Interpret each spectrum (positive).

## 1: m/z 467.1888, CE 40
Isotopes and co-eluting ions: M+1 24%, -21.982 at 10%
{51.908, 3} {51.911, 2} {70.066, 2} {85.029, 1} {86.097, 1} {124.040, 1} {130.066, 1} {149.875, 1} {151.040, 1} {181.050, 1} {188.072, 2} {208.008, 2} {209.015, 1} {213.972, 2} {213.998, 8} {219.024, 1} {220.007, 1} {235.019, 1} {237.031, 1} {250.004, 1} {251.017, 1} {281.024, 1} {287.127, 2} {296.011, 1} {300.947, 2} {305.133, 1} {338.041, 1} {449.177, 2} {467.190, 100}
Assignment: Neutral losses: C6H12O6 to 287.127. Low-mass fragments fit 130.066 C9H8N+, 124.040 C6H6NO2+, 86.097 C5H12N+, 85.029 C4H5O2+, 70.066 C4H8N+. Commonly read as 70.066 (proline immonium), though other structures fit. No formula scored well. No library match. RT = 5.2 min

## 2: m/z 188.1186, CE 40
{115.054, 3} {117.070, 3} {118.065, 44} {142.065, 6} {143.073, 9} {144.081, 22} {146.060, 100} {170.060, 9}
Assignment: Low-mass fragments fit 144.081 C10H10N+, 142.065 C10H8N+, 118.065 C8H8N+. No formula scored well. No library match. The spectrum may be mixed. RT = 5.2 min

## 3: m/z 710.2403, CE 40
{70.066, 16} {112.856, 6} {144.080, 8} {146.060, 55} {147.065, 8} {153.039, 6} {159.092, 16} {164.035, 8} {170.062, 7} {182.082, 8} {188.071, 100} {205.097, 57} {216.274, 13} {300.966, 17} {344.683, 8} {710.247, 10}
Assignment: Low-mass fragments fit 159.092 C10H11N2+, 70.066 C4H8N+. Commonly read as 159.092 (tryptophan immonium), 70.066 (proline immonium), though other structures fit. No formula scored well. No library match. The spectrum may be mixed. RT = 5.2 min

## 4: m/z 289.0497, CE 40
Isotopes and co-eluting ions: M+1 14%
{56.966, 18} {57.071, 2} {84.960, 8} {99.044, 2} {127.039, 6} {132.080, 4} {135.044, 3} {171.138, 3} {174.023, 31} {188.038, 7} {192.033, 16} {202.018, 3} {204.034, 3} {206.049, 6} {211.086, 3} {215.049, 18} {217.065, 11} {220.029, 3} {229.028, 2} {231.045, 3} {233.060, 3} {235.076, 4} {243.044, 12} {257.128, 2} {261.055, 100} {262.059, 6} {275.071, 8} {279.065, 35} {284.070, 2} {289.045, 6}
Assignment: Neutral losses: CO to 261.055, CH2O2 to 243.044, C2H2O3 to 215.049. Low-mass fragments fit 127.039 C6H7O3+. No formula scored well. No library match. RT = 5.2 min

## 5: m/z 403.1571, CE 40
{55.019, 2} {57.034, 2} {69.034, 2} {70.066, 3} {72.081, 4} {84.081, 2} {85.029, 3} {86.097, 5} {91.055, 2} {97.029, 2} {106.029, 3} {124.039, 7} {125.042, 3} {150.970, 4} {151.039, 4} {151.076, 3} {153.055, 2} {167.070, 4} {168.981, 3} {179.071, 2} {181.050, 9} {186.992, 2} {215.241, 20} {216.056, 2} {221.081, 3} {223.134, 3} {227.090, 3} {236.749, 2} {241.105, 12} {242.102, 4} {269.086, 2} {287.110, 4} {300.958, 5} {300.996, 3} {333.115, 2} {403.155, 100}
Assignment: Neutral losses: C6H10O5 to 241.105. Low-mass fragments fit 97.029 C5H5O2+, 91.055 C7H7+, 86.097 C5H12N+, 85.029 C4H5O2+, 84.081 C5H10N+, 72.081 C4H10N+, 70.066 C4H8N+, 69.034 C4H5O+, 57.034 C3H5O+. Commonly read as 86.097 (leucine or isoleucine immonium), though other structures fit. No formula scored well. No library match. RT = 5.2 min

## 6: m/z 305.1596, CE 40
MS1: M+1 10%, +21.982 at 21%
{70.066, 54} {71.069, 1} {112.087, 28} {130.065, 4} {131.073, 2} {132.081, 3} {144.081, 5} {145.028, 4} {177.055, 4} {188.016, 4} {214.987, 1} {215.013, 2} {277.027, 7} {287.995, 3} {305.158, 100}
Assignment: Low-mass fragments fit 144.081 C10H10N+, 132.081 C9H10N+, 130.065 C9H8N+, 112.087 C5H10N3+, 70.066 C4H8N+. Commonly read as 70.066 (proline immonium), though other structures fit. Formula candidates: C15H21N4O3+ (score 0.09, explains 65%). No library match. RT = 5.2 min

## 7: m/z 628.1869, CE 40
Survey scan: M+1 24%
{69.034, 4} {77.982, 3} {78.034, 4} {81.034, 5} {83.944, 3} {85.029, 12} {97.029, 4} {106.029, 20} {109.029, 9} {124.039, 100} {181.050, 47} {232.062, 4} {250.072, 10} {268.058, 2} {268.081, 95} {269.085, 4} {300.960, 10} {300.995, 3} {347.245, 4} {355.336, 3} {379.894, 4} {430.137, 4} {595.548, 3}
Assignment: Ion C27H34NO16+, likely [M+H]+ of C27H33NO16; structure open. RT = 5.2 min.
Annotated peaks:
268.081 C12H14NO6+
250.072 C12H12NO5+
181.050 C9H9O4+
124.039 C6H6NO2+
109.029 C6H5O2+
106.029 C6H4NO+
85.029 C4H5O2+
81.034 C5H5O+
78.034 C5H4N+

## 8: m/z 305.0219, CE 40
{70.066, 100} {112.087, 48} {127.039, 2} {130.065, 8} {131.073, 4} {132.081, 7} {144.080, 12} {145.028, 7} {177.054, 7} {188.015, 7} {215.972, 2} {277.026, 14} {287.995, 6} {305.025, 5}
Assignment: Low-mass fragments fit 130.065 C9H8N+, 70.066 C4H8N+. Commonly read as 70.066 (proline immonium), though other structures fit. No formula scored well. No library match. The spectrum may be mixed. RT = 5.2 min

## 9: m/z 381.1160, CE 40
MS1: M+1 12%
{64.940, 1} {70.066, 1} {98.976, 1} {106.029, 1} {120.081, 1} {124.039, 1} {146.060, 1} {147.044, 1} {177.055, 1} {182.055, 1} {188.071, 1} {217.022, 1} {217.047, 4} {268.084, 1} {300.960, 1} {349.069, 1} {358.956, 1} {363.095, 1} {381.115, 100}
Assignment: Low-mass fragments fit 120.081 C8H10N+, 70.066 C4H8N+. Commonly read as 120.081 (phenylalanine immonium), 70.066 (proline immonium), though other structures fit. No formula scored well. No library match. RT = 5.2 min

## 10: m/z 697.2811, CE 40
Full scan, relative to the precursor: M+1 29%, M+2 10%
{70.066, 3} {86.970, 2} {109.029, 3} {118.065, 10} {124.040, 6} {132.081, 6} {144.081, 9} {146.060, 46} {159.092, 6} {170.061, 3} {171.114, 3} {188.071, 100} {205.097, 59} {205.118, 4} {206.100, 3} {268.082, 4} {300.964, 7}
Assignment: Formula candidates: C24H49N4O17S+ (score 0.52, explains 97%). If C24H49N4O17S+: fragments: 205.097 C11H13N2O2+, 188.071 C11H10NO2+, 159.092 C10H11N2+, 146.060 C9H8NO+, 144.081 C10H10N+, 132.081 C9H10N+, 124.040 C6H6NO2+, 118.065 C8H8N+. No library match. RT = 5.2 min

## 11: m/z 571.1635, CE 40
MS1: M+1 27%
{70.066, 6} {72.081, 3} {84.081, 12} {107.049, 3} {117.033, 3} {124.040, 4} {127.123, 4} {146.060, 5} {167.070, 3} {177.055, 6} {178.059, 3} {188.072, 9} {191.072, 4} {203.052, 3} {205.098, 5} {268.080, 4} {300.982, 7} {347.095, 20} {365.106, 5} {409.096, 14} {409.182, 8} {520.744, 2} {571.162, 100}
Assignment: Low-mass fragments fit 127.123 C7H15N2+, 124.040 C6H6NO2+, 107.049 C7H7O+, 84.081 C5H10N+, 72.081 C4H10N+, 70.066 C4H8N+. Commonly read as 84.081 (lysine or pipecolate immonium), 70.066 (proline immonium), though other structures fit. No formula scored well. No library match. RT = 5.3 min

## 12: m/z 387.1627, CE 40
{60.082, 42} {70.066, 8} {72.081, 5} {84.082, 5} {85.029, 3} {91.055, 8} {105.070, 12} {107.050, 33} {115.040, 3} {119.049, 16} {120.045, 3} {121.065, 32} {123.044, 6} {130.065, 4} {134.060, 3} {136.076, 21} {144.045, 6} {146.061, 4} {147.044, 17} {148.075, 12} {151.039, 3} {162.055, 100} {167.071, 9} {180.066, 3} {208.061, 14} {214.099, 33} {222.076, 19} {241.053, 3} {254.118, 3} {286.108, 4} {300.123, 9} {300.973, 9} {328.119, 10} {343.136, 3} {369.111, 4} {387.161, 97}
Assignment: Low-mass fragments fit 121.065 C8H9O+, 107.050 C7H7O+, 105.070 C8H9+, 91.055 C7H7+, 70.066 C4H8N+, 60.082 C3H10N+. No formula scored well. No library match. The spectrum may be mixed. RT = 5.3 min

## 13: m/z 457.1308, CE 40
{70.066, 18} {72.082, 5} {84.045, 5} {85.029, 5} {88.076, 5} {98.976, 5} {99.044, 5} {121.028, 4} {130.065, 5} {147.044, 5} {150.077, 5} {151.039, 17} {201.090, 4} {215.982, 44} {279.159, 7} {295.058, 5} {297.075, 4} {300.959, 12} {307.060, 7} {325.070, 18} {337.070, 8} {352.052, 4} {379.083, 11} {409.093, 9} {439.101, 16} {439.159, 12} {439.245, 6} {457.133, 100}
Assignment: Low-mass fragments fit 130.065 C9H8N+, 99.044 C5H7O2+, 88.076 C4H10NO+, 85.029 C4H5O2+, 84.045 C4H6NO+, 72.082 C4H10N+, 70.066 C4H8N+. Commonly read as 70.066 (proline immonium), though other structures fit. No formula scored well. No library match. RT = 5.3 min

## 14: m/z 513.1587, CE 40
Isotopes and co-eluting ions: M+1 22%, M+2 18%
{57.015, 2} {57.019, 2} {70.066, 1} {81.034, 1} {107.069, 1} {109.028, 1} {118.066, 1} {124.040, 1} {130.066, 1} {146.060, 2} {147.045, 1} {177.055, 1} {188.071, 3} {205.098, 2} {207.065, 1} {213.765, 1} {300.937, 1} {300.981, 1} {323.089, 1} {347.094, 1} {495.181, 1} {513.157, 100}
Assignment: Low-mass fragments fit 130.066 C9H8N+, 124.040 C6H6NO2+, 81.034 C5H5O+, 70.066 C4H8N+. Commonly read as 130.066 (indole methylene), 70.066 (proline immonium), though other structures fit. No formula scored well. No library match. RT = 5.3 min

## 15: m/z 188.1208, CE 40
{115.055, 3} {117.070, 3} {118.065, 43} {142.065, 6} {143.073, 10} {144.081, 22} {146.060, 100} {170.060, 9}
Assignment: No formula scored well. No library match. The spectrum may be mixed. RT = 5.3 min

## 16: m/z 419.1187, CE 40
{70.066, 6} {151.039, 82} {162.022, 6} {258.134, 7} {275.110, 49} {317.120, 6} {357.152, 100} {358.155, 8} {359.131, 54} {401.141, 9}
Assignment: Ion C17H23O12+, likely [M+H]+ of C17H22O12; structure open. The spectrum may be mixed. RT = 5.3 min

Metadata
Source: Triticum aestivum
Instrument: Thermo Q Exactive HF-X Orbitrap
This injection: extract: 80% methanol; method: positive polarity, C18; strain: Zhengmai 7698; material: grain; sample source: wheat grains; cultivar: ZM7698
Dataset: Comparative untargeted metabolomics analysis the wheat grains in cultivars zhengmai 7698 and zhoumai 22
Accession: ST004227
